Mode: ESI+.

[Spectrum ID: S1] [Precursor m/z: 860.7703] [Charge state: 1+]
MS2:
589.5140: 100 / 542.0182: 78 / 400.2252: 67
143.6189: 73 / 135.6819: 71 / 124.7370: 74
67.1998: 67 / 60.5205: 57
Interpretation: Tentative composition C54H102NO6+. Much of the strong signal is not assigned to this ion.

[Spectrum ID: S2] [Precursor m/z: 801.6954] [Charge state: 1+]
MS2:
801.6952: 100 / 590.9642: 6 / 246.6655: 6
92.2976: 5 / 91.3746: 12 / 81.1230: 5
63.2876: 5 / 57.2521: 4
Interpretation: Composition C49H94NaO6+; not identified further. This ion alone may not settle the call.

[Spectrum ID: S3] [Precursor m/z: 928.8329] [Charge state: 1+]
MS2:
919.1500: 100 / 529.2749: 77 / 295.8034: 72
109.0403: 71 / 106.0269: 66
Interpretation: Tentative composition C57H111NNaO6+. This ion alone may not settle the call. Much of the strong signal is not assigned to this ion.

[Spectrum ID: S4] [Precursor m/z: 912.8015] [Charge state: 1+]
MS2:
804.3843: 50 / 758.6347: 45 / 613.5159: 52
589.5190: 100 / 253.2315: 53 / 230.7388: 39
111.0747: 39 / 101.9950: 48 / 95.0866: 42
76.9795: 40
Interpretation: Tentative composition C58H106NO6+.

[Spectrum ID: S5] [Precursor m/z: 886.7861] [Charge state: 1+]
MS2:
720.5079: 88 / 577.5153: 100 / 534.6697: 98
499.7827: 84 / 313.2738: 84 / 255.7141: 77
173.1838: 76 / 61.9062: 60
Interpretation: Tentative composition C56H104NO6+. Much of the strong signal is not assigned to this ion.

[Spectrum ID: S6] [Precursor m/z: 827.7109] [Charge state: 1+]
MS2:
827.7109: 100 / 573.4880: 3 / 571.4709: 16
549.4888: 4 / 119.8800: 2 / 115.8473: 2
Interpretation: C51H96NaO6+; most likely C51H96O6 as [M+Na]+. No structure assigned. Class: Glycerolipids.

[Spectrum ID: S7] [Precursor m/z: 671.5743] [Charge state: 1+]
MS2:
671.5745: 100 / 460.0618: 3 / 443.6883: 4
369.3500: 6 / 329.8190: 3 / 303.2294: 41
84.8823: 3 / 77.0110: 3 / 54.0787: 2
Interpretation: A weak lead: CE 18:2, C45H76O2, [M+Na]+.

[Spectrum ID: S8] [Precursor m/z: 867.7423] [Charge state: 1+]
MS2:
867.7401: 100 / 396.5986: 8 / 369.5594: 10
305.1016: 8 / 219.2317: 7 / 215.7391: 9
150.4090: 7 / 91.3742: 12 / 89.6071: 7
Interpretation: Composition C54H100NaO6+; not identified further. This ion alone may not settle the call.

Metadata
Species: Homo sapiens
Mass spectrometer: Thermo Q Exactive Orbitrap
This injection: strain: LNCaP AI; method: positive polarity, reversed-phase C18; extract: butanol-methanol (1:1); material: LNCaP AI cells; chromatography: Reversed phase; Acquity CSH C18 (100 x 2.1mm, 1.7um)
Dataset: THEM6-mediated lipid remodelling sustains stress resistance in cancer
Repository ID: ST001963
